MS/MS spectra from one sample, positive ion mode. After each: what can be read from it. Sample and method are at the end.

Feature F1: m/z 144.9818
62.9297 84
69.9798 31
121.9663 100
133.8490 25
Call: Likely inorganic or metal-containing ion. Estimated probability 0.65. tR 1426 s. Energy setting: 40.

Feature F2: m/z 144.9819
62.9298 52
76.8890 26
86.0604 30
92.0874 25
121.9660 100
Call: Likely inorganic or metal-containing ion. Estimated probability 0.65. tR 1271 s. Energy setting: 40.

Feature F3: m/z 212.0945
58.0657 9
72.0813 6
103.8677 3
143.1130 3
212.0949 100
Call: Tentatively C[N+](C)(CCO)CCCS(=O)(=O)[O-] (C7H17NO4S, [M+H]+). Estimated probability 0.52. tR 1170 s. Energy setting: 40.
Candidates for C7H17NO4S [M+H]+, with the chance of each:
0.52 C[N+](C)(CCO)CCCS(=O)(=O)[O-]
0.48 none of these
Annotated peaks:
58.0657 C3H8N+
72.0813 C4H10N+
212.0949 C7H18NO4S+ (precursor)

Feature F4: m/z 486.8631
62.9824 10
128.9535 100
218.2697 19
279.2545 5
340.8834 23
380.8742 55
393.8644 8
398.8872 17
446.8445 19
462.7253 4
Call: Likely inorganic or metal-containing ion. Estimated probability 0.80. tR 1467 s. Energy setting: 40.

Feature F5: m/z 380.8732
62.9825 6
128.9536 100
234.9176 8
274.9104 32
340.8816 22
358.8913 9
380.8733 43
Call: Likely inorganic or metal-containing ion. Estimated probability 0.80. The spectrum may be mixed. tR 1465 s. Energy setting: 40.

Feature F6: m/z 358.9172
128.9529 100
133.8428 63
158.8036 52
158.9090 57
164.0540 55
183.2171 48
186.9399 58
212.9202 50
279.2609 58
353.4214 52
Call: Likely inorganic or metal-containing ion. Estimated probability 0.65. tR 1466 s. Energy setting: 40.

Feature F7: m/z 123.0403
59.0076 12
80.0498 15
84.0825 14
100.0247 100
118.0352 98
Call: Likely magnesium adduct ion: MgC4H7N2O+. Estimated probability 0.90. tR 1428 s. Energy setting: 40.

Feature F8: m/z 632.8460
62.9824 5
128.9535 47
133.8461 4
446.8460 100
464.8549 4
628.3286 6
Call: Likely inorganic or metal-containing ion. Estimated probability 0.80. tR 1469 s. Energy setting: 40.

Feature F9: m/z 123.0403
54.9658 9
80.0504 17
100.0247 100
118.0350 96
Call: Likely magnesium adduct ion: MgC4H7N2O+. Estimated probability 0.90. tR 1275 s. Energy setting: 40.

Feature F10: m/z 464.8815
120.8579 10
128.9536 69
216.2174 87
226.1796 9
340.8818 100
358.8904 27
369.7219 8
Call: Likely inorganic or metal-containing ion. Estimated probability 0.80. tR 1465 s. Energy setting: 40.

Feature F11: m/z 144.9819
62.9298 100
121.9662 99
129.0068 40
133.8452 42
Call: Likely inorganic or metal-containing ion. Estimated probability 0.65. tR 1348 s. Energy setting: 40.

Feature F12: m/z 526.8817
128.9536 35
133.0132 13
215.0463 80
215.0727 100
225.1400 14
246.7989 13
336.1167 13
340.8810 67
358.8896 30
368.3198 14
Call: Likely inorganic or metal-containing ion. A better scan would help confirm this. Estimated probability 0.78. tR 1464 s. Energy setting: 40.

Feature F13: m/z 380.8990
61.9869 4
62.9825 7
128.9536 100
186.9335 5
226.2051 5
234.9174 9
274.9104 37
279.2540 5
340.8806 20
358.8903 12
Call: Likely inorganic or metal-containing ion. Estimated probability 0.80. tR 1464 s. Energy setting: 40.

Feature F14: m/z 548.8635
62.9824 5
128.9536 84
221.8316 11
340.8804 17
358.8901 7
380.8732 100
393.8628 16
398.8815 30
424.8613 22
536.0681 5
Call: Likely inorganic or metal-containing ion. Estimated probability 0.80. tR 1468 s. Energy setting: 40.

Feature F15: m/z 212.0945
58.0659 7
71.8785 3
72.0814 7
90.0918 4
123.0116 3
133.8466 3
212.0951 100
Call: [M+H]+ of C7H17NO4S; a weak lead is C[N+](C)(CCO)CCCS(=O)(=O)[O-] or something close to it. Estimated probability 0.51. tR 1401 s. Energy setting: 40.
Candidates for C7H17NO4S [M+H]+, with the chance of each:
0.40 C[N+](C)(CCO)CCCS(=O)(=O)[O-]
0.60 none of these
Annotated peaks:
58.0659 C3H8N+
72.0814 C4H10N+
90.0918 C4H12NO+
123.0116 C3H7O3S+ (C4H11NO lost)
212.0951 C7H18NO4S+ (precursor)

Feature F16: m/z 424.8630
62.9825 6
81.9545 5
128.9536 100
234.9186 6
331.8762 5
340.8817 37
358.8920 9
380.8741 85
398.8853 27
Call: Likely inorganic or metal-containing ion. Estimated probability 0.80. tR 1470 s. Energy setting: 40.

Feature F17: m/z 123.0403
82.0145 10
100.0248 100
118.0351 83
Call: Likely magnesium adduct ion: MgC4H7N2O+. Estimated probability 0.90. tR 1199 s. Energy setting: 40.

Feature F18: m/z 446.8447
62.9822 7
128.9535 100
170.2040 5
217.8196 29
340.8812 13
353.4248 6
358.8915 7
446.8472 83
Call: Likely inorganic or metal-containing ion. Estimated probability 0.80. tR 1469 s. Energy setting: 40.

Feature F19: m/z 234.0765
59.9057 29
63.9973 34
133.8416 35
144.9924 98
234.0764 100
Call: Ion formula C7H17NNaO4S+; adduct and structure open. This ion alone may not settle the call. tR 1400 s. Energy setting: 40.

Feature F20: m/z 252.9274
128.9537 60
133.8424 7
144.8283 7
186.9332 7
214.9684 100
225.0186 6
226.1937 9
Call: Likely inorganic or metal-containing ion. Estimated probability 0.65. tR 1467 s. Energy setting: 40.

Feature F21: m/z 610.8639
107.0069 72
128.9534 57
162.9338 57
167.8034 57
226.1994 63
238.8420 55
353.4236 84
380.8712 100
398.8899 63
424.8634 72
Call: Likely inorganic or metal-containing ion. Estimated probability 0.65. tR 1470 s. Energy setting: 40.

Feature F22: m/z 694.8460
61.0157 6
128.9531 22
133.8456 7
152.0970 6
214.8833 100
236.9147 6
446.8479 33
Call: Likely inorganic or metal-containing ion. A better scan would help confirm this. Estimated probability 0.78. tR 1471 s. Energy setting: 40.

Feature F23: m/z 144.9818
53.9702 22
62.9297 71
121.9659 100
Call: Likely inorganic or metal-containing ion. A better scan would help confirm this. Estimated probability 0.78. tR 1193 s. Energy setting: 40.

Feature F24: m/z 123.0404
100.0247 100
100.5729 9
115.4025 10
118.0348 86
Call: Likely magnesium adduct ion: MgC4H7N2O+. A better scan would help confirm this. Estimated probability 0.88. tR 1351 s. Energy setting: 40.

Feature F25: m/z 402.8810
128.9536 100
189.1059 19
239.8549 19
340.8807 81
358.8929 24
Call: Likely inorganic or metal-containing ion. A better scan would help confirm this. Estimated probability 0.78. tR 1465 s. Energy setting: 40.

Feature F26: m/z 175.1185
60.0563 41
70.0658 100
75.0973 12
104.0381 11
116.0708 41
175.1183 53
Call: [M+H]+ of C6H14N4O2; a weak lead is Arginine, NC(N)=NCCCC(N)C(=O)O or something close to it. Likely class: Carboxylic acids and derivatives. Estimated probability 0.51. tR 1251 s. Energy setting: 40.
Candidates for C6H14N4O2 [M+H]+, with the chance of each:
0.44 Arginine, NC(N)=NCCCC(N)C(=O)O
0.56 none of these
Annotated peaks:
70.0658 C4H8N+
116.0708 C5H10NO2+ (CH5N3 lost)
175.1183 C6H15N4O2+ (precursor)

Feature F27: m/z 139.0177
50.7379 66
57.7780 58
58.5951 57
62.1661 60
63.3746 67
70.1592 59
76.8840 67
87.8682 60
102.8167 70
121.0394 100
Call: Likely calcium adduct ion: CaC4H7N2O+. A better scan would help confirm this. Estimated probability 0.90. tR 1350 s. Energy setting: 40.

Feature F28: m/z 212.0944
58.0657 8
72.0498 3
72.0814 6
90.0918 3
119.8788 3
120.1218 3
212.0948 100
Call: Tentatively C[N+](C)(CCO)CCCS(=O)(=O)[O-] (C7H17NO4S, [M+H]+). Estimated probability 0.59. tR 1247 s. Energy setting: 40.
Candidates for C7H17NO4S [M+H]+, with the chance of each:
0.59 C[N+](C)(CCO)CCCS(=O)(=O)[O-]
0.41 none of these
Annotated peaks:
58.0657 C3H8N+
72.0814 C4H10N+
90.0918 C4H12NO+
212.0948 C7H18NO4S+ (precursor)

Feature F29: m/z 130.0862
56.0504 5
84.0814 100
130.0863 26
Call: Tentatively Pipecolic acid, O=C(O)C1CCCCN1 (C6H11NO2, [M+H]+). Likely class: Carboxylic acids and derivatives. Estimated probability 0.67. tR 1124 s. Energy setting: 40.
Candidates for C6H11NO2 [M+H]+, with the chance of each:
0.67 Pipecolic acid, O=C(O)C1CCCCN1
0.33 none of these
Annotated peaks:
56.0504 C3H6N+ (C3H6O2 lost)
84.0814 C5H10N+ (CH2O2 lost)
130.0863 C6H12NO2+ (precursor)

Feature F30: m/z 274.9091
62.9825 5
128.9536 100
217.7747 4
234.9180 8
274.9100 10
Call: Likely inorganic or metal-containing ion. A better scan would help confirm this. Estimated probability 0.78. tR 1462 s. Energy setting: 40.

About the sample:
Acquired on: Thermo Q Exactive Orbitrap
Run type: medium control
Material: DMEM with 10% fetal bovine serum
This injection: group: VEH; chromatography: HILIC; SeQuant ZIC-pHILIC 5um polymer, 150x2.1mm
Title: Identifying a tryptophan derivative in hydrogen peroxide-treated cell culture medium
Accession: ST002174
